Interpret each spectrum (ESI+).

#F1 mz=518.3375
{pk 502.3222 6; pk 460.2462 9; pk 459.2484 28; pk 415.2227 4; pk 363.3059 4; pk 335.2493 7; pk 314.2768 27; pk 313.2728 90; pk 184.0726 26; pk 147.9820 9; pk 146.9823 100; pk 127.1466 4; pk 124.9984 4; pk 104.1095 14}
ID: Best ion formula, uncertain: C23H52NO9S+. This spectrum alone may not be enough to confirm it. Eluted at 1893 s.

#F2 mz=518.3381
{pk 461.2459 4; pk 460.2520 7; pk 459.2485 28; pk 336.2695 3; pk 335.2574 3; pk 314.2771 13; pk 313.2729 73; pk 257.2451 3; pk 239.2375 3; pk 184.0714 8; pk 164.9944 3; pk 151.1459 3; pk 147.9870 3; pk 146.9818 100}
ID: Best ion formula, uncertain: C23H52NO9S+. This spectrum alone may not be enough to confirm it. Eluted at 1902 s.

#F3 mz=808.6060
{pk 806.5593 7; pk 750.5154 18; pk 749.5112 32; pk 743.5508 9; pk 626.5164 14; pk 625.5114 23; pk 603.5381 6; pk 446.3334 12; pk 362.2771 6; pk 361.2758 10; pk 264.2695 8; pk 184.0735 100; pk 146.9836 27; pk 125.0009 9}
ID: Best ion formula, uncertain: C43H87NO10P+. Confidence 0.53. Eluted at 2373 s.
Structure candidates for C43H86NO10P [M+H]+, most likely first: CCCCCCCCCCCCCCCC(=O)OCC(COCC(O)COP(=O)([O-])OCC[N+](C)(C)C)OC(=O)CCCCCCCCCCCCCCC, p=0.23 | not listed, p=0.77
Annotated peaks: 125.0009 C2H6O4P+ | 146.9836 C4H4O4P+ | 264.2695 C18H34N+ | 362.2771 C19H41NO3P+ | 446.3334 C24H49NO4P+ | 743.5508 C42H80O8P+ loss of CH7NO2

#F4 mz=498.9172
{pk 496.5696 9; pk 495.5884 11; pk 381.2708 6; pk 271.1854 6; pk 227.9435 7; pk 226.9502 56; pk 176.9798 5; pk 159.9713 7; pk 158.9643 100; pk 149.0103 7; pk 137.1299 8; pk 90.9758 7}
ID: Likely inorganic or metal-containing ion. Confidence 0.80. Eluted at 2686 s.

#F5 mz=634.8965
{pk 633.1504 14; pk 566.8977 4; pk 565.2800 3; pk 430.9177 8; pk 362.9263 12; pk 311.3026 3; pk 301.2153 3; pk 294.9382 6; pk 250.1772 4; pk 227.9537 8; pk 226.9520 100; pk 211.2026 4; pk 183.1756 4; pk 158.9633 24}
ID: Likely inorganic or metal-containing ion. Confidence 0.80. Eluted at 2688 s.

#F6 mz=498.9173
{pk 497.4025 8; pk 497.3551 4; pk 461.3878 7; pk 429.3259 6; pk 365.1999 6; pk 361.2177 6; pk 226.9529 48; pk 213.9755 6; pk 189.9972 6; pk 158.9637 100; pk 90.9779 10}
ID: Likely inorganic or metal-containing ion. Confidence 0.80. Eluted at 2690 s.

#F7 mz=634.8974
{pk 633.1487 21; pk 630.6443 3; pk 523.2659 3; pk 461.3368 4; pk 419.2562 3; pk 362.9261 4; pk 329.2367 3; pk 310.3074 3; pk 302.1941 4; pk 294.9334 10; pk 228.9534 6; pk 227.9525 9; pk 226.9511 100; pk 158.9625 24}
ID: Likely inorganic or metal-containing ion. Confidence 0.80. Eluted at 2691 s.

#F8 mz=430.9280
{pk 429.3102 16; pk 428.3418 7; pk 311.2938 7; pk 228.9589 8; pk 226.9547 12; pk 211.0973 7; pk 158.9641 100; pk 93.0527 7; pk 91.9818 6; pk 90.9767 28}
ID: Likely inorganic or metal-containing ion. Confidence 0.80. Eluted at 2692 s.

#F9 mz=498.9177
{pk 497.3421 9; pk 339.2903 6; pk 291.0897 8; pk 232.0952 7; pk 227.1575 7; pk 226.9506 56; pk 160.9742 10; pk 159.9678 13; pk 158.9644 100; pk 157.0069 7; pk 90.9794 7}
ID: Likely inorganic or metal-containing ion. Confidence 0.80. Eluted at 2693 s.

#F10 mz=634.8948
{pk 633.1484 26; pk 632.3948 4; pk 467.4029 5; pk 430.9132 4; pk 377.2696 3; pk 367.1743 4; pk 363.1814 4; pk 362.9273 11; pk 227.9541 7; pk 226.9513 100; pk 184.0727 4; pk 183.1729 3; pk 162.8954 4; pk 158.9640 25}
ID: Likely inorganic or metal-containing ion. Confidence 0.80. Eluted at 2693 s.

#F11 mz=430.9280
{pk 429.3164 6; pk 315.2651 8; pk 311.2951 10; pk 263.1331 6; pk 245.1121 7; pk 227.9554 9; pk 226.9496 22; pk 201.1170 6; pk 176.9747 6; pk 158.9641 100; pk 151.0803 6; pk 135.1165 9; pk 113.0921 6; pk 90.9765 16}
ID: Likely inorganic or metal-containing ion. Confidence 0.80. Eluted at 2694 s.

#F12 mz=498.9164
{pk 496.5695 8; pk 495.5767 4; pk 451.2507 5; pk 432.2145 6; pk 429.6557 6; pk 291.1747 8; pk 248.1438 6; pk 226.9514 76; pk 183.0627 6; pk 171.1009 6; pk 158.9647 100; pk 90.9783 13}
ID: Likely inorganic or metal-containing ion. Confidence 0.80. Eluted at 2694 s.

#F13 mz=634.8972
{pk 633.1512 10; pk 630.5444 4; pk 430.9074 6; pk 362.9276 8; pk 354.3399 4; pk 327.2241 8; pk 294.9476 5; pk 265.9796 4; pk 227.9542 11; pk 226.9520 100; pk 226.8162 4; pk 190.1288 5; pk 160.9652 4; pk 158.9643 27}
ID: Likely inorganic or metal-containing ion. Confidence 0.80. Eluted at 2694 s.

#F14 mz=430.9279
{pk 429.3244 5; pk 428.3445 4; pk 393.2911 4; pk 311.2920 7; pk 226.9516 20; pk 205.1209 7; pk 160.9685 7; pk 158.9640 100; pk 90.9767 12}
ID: Likely inorganic or metal-containing ion. Confidence 0.80. Eluted at 2695 s.

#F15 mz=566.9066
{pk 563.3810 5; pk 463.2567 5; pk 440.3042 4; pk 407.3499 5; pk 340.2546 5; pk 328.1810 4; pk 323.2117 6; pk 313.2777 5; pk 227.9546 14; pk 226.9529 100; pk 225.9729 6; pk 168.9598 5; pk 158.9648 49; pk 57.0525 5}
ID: Likely inorganic or metal-containing ion. Confidence 0.80. Eluted at 2696 s.

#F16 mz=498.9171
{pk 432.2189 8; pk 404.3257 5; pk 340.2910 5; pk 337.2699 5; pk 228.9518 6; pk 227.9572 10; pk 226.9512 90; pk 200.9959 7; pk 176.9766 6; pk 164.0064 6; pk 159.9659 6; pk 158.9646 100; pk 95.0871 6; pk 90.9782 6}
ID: Likely inorganic or metal-containing ion. Confidence 0.80. Eluted at 2698 s.

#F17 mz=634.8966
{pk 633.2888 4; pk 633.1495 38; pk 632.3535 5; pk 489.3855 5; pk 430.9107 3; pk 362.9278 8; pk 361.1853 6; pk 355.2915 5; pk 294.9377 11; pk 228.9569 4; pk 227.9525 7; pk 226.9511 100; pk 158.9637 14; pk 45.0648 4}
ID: Likely inorganic or metal-containing ion. Confidence 0.80. Eluted at 2701 s.

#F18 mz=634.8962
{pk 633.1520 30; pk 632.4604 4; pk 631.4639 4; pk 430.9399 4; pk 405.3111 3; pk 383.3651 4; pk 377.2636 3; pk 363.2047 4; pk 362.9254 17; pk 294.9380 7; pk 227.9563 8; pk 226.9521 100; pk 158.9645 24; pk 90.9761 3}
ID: Likely inorganic or metal-containing ion. Confidence 0.80. Eluted at 2706 s.

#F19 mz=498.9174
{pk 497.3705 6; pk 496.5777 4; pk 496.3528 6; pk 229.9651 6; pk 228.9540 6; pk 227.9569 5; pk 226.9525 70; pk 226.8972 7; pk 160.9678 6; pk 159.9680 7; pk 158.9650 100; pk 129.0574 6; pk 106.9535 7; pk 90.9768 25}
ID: Likely inorganic or metal-containing ion. Confidence 0.80. Eluted at 2706 s.

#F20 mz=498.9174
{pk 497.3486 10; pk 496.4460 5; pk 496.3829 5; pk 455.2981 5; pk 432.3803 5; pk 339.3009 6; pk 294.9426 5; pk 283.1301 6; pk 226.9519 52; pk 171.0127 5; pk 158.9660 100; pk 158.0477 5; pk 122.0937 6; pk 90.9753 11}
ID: Likely inorganic or metal-containing ion. Confidence 0.80. Eluted at 2707 s.

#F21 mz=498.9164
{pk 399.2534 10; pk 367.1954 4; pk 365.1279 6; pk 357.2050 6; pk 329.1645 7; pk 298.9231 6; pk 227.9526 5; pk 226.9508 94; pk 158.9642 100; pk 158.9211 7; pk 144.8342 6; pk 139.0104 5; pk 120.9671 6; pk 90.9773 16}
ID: Likely inorganic or metal-containing ion. Confidence 0.80. Eluted at 2708 s.

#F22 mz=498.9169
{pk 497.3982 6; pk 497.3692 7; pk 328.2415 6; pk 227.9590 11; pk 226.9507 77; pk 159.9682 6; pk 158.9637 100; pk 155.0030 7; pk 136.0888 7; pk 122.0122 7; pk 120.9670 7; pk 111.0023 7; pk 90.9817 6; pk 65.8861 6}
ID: Likely inorganic or metal-containing ion. Confidence 0.80. Eluted at 2710 s.

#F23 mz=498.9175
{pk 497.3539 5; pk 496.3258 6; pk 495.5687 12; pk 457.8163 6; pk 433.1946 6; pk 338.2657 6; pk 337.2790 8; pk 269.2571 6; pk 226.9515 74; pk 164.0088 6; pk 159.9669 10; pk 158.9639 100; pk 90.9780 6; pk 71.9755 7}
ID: Likely inorganic or metal-containing ion. Confidence 0.80. Eluted at 2711 s.

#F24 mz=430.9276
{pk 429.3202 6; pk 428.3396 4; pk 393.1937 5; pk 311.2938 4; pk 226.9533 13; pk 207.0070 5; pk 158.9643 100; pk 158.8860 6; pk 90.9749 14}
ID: Likely inorganic or metal-containing ion. Confidence 0.80. Eluted at 2712 s.

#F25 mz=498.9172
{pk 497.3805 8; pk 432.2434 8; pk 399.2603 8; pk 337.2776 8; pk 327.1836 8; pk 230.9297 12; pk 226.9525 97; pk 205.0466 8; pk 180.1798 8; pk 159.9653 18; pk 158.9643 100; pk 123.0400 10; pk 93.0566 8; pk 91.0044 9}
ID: Likely inorganic or metal-containing ion. Confidence 0.80. Eluted at 2716 s.

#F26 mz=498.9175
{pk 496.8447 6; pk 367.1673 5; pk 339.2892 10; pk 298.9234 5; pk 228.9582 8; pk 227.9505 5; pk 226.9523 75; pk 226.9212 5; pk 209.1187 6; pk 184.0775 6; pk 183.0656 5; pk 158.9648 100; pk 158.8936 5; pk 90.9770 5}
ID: Likely inorganic or metal-containing ion. Confidence 0.80. Eluted at 2717 s.

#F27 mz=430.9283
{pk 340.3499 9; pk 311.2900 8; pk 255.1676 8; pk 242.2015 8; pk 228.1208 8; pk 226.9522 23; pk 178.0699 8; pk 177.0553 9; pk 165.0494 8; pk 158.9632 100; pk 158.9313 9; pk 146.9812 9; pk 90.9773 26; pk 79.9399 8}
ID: Likely inorganic or metal-containing ion. Confidence 0.80. Eluted at 2718 s.

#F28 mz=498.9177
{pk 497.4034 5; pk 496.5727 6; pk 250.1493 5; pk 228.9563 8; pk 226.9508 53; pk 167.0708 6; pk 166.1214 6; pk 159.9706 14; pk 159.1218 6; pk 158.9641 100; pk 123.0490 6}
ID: Likely inorganic or metal-containing ion. Confidence 0.80. Eluted at 2719 s.

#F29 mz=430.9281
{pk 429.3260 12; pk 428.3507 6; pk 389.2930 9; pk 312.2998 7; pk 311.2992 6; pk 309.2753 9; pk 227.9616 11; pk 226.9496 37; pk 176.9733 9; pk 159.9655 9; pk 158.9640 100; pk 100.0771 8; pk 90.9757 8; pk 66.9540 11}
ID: Likely inorganic or metal-containing ion. Confidence 0.80. Eluted at 2720 s.

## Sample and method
Organism or sample type: Homo sapiens
Instrument: maXis
Run details: clinical group: cystic fibrosis; material: sputum; method: maXis instrument, HPLC
Title: CF sputum HPLC CF v non-CF maxis
